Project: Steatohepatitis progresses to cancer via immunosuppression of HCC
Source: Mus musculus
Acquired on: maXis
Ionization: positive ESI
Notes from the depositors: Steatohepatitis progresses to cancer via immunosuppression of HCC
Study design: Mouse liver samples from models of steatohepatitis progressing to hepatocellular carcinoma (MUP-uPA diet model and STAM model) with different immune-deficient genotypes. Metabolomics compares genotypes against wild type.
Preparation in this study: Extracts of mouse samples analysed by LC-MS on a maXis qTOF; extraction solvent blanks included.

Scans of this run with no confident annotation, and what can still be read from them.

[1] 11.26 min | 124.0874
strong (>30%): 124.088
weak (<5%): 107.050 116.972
Best ion formula, uncertain: C6H10N3+. A better scan would help confirm this.

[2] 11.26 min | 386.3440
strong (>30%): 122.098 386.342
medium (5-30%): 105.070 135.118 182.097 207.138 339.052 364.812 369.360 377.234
Ion C26H44NO+, likely [M+H]+ of C26H43NO; structure open.

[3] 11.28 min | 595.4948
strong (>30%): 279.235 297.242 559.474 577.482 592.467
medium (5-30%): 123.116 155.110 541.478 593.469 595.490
Ion formula C36H67O6+; adduct and structure open.
